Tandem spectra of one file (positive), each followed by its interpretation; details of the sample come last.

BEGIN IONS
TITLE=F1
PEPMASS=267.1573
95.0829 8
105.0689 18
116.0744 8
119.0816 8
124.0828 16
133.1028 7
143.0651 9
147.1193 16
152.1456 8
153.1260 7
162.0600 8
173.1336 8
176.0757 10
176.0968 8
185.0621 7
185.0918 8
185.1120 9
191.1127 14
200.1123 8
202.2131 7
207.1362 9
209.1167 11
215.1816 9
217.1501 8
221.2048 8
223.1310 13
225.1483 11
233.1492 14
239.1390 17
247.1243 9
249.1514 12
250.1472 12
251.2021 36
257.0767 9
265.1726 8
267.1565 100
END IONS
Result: Ion formula probably C13H24NaO4+. A better scan would help confirm this. RT = 291 s

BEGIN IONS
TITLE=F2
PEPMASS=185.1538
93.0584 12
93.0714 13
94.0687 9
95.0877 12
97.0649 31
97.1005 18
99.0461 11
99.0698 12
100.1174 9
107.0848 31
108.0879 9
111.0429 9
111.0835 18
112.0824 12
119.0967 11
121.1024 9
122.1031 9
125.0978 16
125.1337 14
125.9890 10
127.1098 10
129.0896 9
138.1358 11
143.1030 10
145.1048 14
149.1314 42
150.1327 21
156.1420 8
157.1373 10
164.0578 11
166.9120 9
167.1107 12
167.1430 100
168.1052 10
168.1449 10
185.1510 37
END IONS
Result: The ion is C11H21O2+. RT = 292 s

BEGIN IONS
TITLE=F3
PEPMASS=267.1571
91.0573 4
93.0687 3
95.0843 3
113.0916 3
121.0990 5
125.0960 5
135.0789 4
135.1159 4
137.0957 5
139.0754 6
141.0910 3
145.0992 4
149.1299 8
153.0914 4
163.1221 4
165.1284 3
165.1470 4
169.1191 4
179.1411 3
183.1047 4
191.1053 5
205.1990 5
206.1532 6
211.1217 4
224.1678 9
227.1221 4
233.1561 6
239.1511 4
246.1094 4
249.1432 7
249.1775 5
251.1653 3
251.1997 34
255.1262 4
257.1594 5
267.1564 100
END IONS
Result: Ion formula probably C13H24NaO4+. A better scan would help confirm this. RT = 292 s

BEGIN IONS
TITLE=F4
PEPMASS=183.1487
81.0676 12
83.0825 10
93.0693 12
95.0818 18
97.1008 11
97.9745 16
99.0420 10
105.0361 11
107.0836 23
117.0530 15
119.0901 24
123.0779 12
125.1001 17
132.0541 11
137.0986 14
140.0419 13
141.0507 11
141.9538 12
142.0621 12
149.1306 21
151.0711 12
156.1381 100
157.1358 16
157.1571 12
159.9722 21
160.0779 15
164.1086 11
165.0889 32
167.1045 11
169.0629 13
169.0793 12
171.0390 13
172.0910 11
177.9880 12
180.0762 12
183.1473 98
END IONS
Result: Precursor loses HCN to 156.1381. Small ions: 97.1008 C7H13+, 93.0693 C7H9+. RT = 294 s

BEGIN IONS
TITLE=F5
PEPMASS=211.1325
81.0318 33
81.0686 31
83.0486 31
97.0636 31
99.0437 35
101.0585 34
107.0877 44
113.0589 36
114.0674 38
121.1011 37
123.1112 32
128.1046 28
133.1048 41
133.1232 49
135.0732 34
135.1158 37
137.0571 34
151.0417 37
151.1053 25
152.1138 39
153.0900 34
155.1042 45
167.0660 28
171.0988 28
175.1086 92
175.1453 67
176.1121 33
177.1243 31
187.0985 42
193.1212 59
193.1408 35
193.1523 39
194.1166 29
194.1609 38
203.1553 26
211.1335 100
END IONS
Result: Ion formula probably C12H19O3+. Some main peaks are unassigned, so the spectrum may be mixed. RT = 294 s

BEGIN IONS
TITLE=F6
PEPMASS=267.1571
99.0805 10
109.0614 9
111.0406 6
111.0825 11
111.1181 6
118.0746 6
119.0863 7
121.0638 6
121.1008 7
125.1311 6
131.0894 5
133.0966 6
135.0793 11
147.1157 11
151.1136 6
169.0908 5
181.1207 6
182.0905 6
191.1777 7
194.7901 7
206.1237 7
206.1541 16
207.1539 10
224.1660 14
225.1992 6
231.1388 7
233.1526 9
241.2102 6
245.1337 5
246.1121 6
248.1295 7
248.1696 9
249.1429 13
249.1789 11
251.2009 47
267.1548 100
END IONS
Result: The ion is C13H24NaO4+. Another ion of the same compound would help confirm this. RT = 295 s

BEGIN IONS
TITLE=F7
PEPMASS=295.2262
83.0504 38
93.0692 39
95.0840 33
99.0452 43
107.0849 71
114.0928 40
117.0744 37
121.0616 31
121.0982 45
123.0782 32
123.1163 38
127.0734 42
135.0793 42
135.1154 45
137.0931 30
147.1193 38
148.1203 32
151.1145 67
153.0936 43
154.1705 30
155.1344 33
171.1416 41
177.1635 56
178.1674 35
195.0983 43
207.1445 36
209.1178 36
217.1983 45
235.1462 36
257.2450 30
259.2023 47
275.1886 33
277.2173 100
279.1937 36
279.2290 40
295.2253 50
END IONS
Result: Ion formula probably C18H31O3+. Some main peaks are unassigned, so the spectrum may be mixed. RT = 296 s

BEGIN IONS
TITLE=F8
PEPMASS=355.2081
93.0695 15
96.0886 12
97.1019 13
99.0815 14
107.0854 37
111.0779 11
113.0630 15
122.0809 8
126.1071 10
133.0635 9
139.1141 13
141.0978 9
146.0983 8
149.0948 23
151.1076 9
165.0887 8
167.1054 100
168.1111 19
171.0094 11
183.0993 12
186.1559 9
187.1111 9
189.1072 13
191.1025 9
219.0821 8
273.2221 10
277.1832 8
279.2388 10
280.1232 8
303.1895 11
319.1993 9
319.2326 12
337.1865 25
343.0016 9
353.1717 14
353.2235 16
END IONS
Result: Precursor loses HCl to 319.2326. Small ions: 151.1076 C5H15N2O3+, 122.0809 C4H12NO3+, 107.0854 C8H11+, 97.1019 C7H13+, 93.0695 C7H9+. RT = 296 s

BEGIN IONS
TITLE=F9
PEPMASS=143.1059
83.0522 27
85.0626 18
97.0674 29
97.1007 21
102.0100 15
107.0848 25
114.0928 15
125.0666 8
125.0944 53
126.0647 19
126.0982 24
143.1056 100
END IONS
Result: Ion formula probably C8H15O2+. A better scan would help confirm this. RT = 297 s

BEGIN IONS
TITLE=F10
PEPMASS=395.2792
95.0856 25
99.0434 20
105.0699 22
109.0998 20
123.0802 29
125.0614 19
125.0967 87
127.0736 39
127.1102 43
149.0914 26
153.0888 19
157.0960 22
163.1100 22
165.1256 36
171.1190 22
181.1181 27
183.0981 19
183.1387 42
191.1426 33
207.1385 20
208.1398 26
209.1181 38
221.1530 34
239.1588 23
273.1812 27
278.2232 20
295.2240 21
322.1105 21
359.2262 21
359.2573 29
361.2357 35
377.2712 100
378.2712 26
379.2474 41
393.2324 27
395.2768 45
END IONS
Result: Ion formula probably C23H39O5+. RT = 298 s

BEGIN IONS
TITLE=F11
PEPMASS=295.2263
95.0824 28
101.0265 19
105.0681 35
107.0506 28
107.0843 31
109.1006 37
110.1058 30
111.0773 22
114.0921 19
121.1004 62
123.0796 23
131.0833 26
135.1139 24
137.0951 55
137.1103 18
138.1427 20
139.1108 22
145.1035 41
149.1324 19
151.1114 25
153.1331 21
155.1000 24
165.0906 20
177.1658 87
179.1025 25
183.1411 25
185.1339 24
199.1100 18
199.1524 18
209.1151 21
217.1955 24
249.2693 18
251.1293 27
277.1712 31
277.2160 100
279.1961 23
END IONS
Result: The ion is C18H31O3+. Some main peaks are unassigned, so the spectrum may be mixed. RT = 298 s

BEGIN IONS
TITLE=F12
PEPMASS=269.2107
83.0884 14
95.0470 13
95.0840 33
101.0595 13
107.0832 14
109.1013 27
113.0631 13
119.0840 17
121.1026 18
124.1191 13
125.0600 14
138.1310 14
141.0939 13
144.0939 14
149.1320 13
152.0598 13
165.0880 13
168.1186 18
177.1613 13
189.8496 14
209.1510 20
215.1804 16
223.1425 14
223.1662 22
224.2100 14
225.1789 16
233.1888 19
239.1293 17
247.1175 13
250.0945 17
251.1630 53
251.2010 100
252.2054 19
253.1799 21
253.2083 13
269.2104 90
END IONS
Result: Ion formula probably C16H29O3+. Some main peaks are unassigned, so the spectrum may be mixed. RT = 298 s

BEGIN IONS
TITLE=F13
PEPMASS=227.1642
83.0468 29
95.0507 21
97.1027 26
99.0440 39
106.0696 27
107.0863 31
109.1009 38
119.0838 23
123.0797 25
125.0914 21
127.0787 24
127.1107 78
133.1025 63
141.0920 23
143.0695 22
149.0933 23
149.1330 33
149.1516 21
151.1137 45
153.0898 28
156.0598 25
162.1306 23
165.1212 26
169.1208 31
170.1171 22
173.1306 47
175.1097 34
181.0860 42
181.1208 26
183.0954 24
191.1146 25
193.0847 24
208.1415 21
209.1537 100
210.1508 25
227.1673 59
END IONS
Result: Precursor loses H2O to 209.1537. Small ions: 149.1330 C11H17+, 141.0920 C8H13O2+, 109.1009 C8H13+, 107.0863 C8H11+. RT = 298 s

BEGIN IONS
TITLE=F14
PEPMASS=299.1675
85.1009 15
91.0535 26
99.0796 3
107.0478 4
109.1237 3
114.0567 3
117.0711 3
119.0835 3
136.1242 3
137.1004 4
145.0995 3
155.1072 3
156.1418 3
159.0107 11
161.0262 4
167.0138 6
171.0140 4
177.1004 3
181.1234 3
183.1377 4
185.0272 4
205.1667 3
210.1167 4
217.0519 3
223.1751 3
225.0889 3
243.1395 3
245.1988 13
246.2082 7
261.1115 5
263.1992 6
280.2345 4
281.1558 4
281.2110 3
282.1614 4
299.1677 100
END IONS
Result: Precursor loses H2O to 281.1558. Small ions: 155.1072 C9H15O2+, 91.0535 C7H7+, 85.1009 C6H13+. RT = 299 s

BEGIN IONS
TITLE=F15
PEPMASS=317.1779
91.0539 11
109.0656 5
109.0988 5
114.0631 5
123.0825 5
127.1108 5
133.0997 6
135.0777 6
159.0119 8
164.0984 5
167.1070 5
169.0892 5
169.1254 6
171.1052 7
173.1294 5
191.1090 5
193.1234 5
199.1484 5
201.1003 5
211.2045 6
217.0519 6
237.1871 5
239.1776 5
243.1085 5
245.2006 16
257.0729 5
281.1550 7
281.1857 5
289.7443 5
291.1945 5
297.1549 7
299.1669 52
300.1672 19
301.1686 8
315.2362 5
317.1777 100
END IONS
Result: Precursor loses H2O to 299.1669, 2 H2O to 281.1550. Small ions: 109.0656 C7H9O+, 91.0539 C7H7+. RT = 299 s

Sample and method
Listed for the study as a whole: Homo sapiens, environmental samples
Instrument: maXis
Preparation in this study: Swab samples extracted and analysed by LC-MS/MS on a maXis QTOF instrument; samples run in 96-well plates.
Material: house floor surface
Data set: Amazon skin and environmental samples
